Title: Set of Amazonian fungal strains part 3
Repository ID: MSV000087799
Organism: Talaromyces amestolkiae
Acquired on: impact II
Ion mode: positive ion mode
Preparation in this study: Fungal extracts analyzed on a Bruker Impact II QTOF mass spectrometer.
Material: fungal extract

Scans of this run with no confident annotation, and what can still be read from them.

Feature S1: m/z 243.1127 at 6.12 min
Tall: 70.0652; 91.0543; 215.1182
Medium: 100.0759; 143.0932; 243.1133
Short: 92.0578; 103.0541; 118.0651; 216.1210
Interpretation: [M+H]+ of C14H14N2O2; best candidate, uncertain: O=C1NC(=Cc2ccccc2)C(=O)N2CCCC12. Likely class: Carboxylic acids and derivatives.
Assigned peaks: 70.0652: C4H8N+; 91.0543: C7H7+; 100.0759: C5H10NO+; 118.0651: C8H8N+; 215.1182: C13H15N2O+; 243.1133: C14H15N2O2+ precursor
Ranked candidates for C14H14N2O2 [M+H]+: O=C1NC(=Cc2ccccc2)C(=O)N2CCCC12: 0.63; not listed: 0.37

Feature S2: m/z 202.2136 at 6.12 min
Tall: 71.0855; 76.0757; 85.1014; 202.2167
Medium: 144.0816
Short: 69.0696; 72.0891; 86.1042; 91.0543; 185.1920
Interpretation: Ion C12H28NO+, likely [M+H]+ of C12H27NO; structure open.
Assigned peaks: 69.0696: C5H9+; 71.0855: C5H11+; 76.0757: C3H10NO+; 85.1014: C6H13+; 202.2167: C12H28NO+ precursor

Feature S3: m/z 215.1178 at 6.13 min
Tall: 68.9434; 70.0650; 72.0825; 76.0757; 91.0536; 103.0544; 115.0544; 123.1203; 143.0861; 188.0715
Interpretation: Best ion formula, uncertain: C13H15N2O+. A better scan would help confirm this.

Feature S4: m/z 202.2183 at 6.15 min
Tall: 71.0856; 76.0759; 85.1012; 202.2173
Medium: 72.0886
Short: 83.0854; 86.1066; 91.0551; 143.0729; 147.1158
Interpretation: Ion C12H28NO+, likely [M+H]+ of C12H27NO; structure open.
Assigned peaks: 71.0856: C5H11+; 76.0759: C3H10NO+; 83.0854: C6H11+; 85.1012: C6H13+; 202.2173: C12H28NO+ precursor

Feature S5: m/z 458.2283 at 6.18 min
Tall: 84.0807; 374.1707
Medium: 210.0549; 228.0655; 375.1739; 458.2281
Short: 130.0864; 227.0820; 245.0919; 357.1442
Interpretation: Best ion formula, uncertain: C24H32N3O6+. Another ion of the same compound would help confirm this.
Assigned peaks: 84.0807: C5H10N+; 130.0864: C6H12NO2+; 210.0549: C13H8NO2+; 228.0655: C13H10NO3+; 245.0919: C13H13N2O3+; 357.1442: C19H21N2O5+; 374.1707: C19H24N3O5+; 458.2281: C24H32N3O6+ precursor

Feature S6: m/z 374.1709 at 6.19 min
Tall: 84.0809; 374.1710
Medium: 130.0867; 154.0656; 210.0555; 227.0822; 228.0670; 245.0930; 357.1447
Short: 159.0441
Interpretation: Ion C19H24N3O5+, likely [M+H]+ of C19H23N3O5; structure open. Likely class: Carboxylic acids and derivatives.
Assigned peaks: 84.0809: C5H10N+; 130.0867: C6H12NO2+; 154.0656: C11H8N+; 159.0441: C10H7O2+; 210.0555: C13H8NO2+; 227.0822: C13H11N2O2+; 245.0930: C13H13N2O3+; 357.1447: C19H21N2O5+; 374.1710: C19H24N3O5+ precursor

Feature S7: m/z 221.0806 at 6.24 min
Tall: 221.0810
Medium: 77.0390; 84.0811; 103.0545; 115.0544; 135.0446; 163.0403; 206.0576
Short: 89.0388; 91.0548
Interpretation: Mass differences fit C5H8O4 to 89.0388. Small ions: 115.0544 C9H7+, 103.0545 C8H7+, 91.0548 C7H7+, 89.0388 C7H5+, 84.0811 C5H10N+, 77.0390 C6H5+. Often a marker: 91.0548 (benzyl or tropylium), 84.0811 (lysine or pipecolate immonium); isomers are possible.

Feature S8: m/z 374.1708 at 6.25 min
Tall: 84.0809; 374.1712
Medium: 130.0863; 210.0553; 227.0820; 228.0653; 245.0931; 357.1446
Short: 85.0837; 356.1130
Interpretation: Ion C19H24N3O5+, likely [M+H]+ of C19H23N3O5; structure open. Likely class: Carboxylic acids and derivatives.
Assigned peaks: 84.0809: C5H10N+; 130.0863: C6H12NO2+; 210.0553: C13H8NO2+; 227.0820: C13H11N2O2+; 228.0653: C13H10NO3+; 245.0931: C13H13N2O3+; 357.1446: C19H21N2O5+; 374.1712: C19H24N3O5+ precursor

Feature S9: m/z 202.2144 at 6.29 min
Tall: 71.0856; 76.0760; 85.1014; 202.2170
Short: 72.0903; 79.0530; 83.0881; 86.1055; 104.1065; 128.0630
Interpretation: Ion C12H28NO+, likely [M+H]+ of C12H27NO; structure open.
Assigned peaks: 71.0856: C5H11+; 76.0760: C3H10NO+; 85.1014: C6H13+; 104.1065: C5H14NO+; 202.2170: C12H28NO+ precursor

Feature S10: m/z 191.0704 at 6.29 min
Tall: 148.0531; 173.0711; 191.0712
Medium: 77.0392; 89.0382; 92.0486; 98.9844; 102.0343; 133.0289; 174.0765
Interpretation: Small ions: 89.0382 C7H5+, 77.0392 C6H5+.

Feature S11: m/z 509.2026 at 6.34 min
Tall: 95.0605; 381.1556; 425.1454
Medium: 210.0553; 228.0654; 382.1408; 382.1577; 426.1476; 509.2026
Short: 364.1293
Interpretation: Best ion formula, uncertain: C26H29N4O7+.
Assigned peaks: 95.0605: C5H7N2+; 210.0553: C13H8NO2+; 228.0654: C13H10NO3+; 364.1293: C20H18N3O4+; 381.1556: C20H21N4O4+; 382.1408: C20H20N3O5+; 425.1454: C21H21N4O6+; 509.2026: C26H29N4O7+ precursor

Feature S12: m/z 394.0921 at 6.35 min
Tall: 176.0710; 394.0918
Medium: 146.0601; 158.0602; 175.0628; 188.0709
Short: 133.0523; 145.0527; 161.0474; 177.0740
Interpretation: Ranked ion formulas (unconfirmed): C19H18F2NO4S+ (score 0.21, explains 98%).

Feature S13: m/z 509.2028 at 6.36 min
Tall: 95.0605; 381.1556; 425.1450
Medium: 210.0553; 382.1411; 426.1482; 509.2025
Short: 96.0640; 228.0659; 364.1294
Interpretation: Best ion formula, uncertain: C26H29N4O7+.
Assigned peaks: 95.0605: C5H7N2+; 210.0553: C13H8NO2+; 228.0659: C13H10NO3+; 364.1294: C20H18N3O4+; 381.1556: C20H21N4O4+; 382.1411: C20H20N3O5+; 425.1450: C21H21N4O6+; 509.2025: C26H29N4O7+ precursor

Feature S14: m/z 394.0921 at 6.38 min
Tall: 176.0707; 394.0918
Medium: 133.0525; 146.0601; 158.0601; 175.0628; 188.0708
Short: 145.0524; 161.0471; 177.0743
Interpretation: Ranked ion formulas (unconfirmed): C21H16NO7+ (score 0.87, explains 88%). If right, neutral C21H15NO7, [M+H]+. If C21H16NO7+: fragment formulas: 188.0708 C11H10NO2+, 176.0707 C10H10NO2+, 158.0601 C10H8NO+, 146.0601 C9H8NO+.

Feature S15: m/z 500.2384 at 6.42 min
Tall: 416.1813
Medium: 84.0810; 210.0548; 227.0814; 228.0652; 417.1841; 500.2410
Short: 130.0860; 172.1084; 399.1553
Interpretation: Ranked ion formulas (unconfirmed): C26H34N3O7+ (score 0.75, explains 91%). If right, neutral C26H33N3O7, [M+H]+. If C26H34N3O7+: peaks explained: 416.1813 C21H26N3O6+, 399.1553 C21H23N2O6+, 228.0652 C13H10NO3+, 227.0814 C13H11N2O2+, 210.0548 C13H8NO2+, 172.1084 C7H14N3O2+, 130.0860 C6H12NO2+, 84.0810 C5H10N+.

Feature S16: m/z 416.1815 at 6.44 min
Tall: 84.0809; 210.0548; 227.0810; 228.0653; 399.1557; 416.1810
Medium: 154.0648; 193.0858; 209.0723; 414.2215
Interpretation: Ion C21H26N3O6+, likely [M+H]+ of C21H25N3O6; structure open.
Assigned peaks: 84.0809: C5H10N+; 154.0648: C11H8N+; 193.0858: C11H13O3+; 210.0548: C13H8NO2+; 227.0810: C13H11N2O2+; 228.0653: C13H10NO3+; 399.1557: C21H23N2O6+; 416.1810: C21H26N3O6+ precursor

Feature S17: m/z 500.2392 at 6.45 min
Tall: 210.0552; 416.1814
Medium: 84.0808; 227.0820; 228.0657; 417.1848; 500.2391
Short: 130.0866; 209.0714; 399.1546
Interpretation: Ranked ion formulas (unconfirmed): C26H34N3O7+ (score 0.31, explains 89%). Small ions: 130.0866 C6H12NO2+, 84.0808 C5H10N+. Often a marker: 84.0808 (lysine or pipecolate immonium); isomers are possible.

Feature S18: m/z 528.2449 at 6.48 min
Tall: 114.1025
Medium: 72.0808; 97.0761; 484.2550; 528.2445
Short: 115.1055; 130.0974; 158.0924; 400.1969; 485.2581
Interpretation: Best ion formula, uncertain: C26H34N5O7+.
Assigned peaks: 72.0808: C4H10N+; 97.0761: C5H9N2+; 114.1025: C5H12N3+; 130.0974: C5H12N3O+; 158.0924: C6H12N3O2+; 484.2550: C25H34N5O5+; 528.2445: C26H34N5O7+ precursor

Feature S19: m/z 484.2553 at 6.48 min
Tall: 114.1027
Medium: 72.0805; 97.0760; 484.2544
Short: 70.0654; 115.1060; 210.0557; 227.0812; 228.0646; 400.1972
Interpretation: Ranked ion formulas (unconfirmed): C25H34N5O5+ (score 0.09, explains 93%). Small ions: 114.1027 C5H12N3+, 97.0760 C5H9N2+, 72.0805 C4H10N+.

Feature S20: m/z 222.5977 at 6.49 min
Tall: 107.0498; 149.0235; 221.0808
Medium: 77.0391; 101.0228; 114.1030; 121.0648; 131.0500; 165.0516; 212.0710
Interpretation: No confident match or formula.

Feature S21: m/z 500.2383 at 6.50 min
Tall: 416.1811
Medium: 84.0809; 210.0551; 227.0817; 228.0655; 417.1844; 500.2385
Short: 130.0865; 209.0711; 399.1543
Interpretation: Ranked ion formulas (unconfirmed): C26H34N3O7+ (score 0.68, explains 90%). If right, neutral C26H33N3O7, [M+H]+. If C26H34N3O7+: peaks explained: 416.1811 C21H26N3O6+, 399.1543 C21H23N2O6+, 228.0655 C13H10NO3+, 227.0817 C13H11N2O2+, 210.0551 C13H8NO2+, 209.0711 C13H9N2O+, 130.0865 C6H12NO2+, 84.0809 C5H10N+.

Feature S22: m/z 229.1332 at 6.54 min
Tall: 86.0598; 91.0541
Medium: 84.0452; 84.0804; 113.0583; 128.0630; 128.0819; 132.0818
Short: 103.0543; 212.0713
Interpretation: Ion C14H17N2O+, likely [M+H]+ of C14H16N2O; structure open.
Assigned peaks: 84.0452: C4H6NO+; 84.0804: C5H10N+; 86.0598: C4H8NO+; 91.0541: C7H7+; 103.0543: C8H7+; 128.0630: C10H8+•; 132.0818: C9H10N+

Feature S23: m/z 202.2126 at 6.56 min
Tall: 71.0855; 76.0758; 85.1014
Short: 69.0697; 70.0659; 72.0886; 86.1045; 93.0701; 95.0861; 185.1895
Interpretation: No annotation.

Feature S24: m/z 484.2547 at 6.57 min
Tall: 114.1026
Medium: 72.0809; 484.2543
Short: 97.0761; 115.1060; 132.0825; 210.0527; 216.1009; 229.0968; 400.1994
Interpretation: Ranked ion formulas (unconfirmed): C25H34N5O5+ (score 0.09, explains 80%). Small ions: 114.1026 C5H12N3+, 97.0761 C5H9N2+, 72.0809 C4H10N+.

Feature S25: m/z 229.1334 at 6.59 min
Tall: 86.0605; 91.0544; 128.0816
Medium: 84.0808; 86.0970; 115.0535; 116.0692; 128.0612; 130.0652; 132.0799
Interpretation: Ion C14H17N2O+, likely [M+H]+ of C14H16N2O; structure open.
Assigned peaks: 84.0808: C5H10N+; 86.0605: C4H8NO+; 86.0970: C5H12N+; 91.0544: C7H7+; 115.0535: C9H7+; 128.0612: C10H8+•; 130.0652: C9H8N+; 132.0799: C9H10N+

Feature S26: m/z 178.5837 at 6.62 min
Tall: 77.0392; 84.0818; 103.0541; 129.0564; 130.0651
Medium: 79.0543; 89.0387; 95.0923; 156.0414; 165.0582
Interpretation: No annotation.

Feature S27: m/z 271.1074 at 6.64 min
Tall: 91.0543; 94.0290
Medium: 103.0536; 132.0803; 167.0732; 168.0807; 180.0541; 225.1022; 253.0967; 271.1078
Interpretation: Ion C15H15N2O3+, likely [M+H]+ of C15H14N2O3; structure open.
Assigned peaks: 91.0543: C7H7+; 94.0290: C5H4NO+; 103.0536: C8H7+; 132.0803: C9H10N+; 167.0732: C12H9N+•; 168.0807: C12H10N+; 225.1022: C14H13N2O+; 253.0967: C15H13N2O2+; 271.1078: C15H15N2O3+ precursor
Ranked candidates for C15H14N2O3 [M+H]+: CN1C(=O)c2cccn2C(=O)C1(O)Cc1ccccc1 (in silico): 0.09; CN1C(=O)C2(O)CC=CN2C(=O)C1=Cc1ccccc1 (in silico): 0.03; not listed: 0.88

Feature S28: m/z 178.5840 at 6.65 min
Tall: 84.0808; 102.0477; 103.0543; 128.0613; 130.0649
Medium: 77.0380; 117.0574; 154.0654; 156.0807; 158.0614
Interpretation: No confident match or formula.

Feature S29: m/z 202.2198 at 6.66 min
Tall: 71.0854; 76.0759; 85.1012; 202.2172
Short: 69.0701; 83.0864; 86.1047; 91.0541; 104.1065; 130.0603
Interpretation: Unassigned.

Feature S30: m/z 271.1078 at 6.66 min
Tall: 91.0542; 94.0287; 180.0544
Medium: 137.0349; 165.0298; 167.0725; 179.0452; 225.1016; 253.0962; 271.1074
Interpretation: Ion C15H15N2O3+, likely [M+H]+ of C15H14N2O3; structure open.
Assigned peaks: 91.0542: C7H7+; 94.0287: C5H4NO+; 137.0349: C6H5N2O2+; 165.0298: C7H5N2O3+; 167.0725: C12H9N+•; 179.0452: C8H7N2O3+; 225.1016: C14H13N2O+; 253.0962: C15H13N2O2+; 271.1074: C15H15N2O3+ precursor
Ranked candidates for C15H14N2O3 [M+H]+: CN1C(=O)c2cccn2C(=O)C1(O)Cc1ccccc1 (in silico): 0.09; CN1C(=O)C2(O)CC=CN2C(=O)C1=Cc1ccccc1 (in silico): 0.03; not listed: 0.88
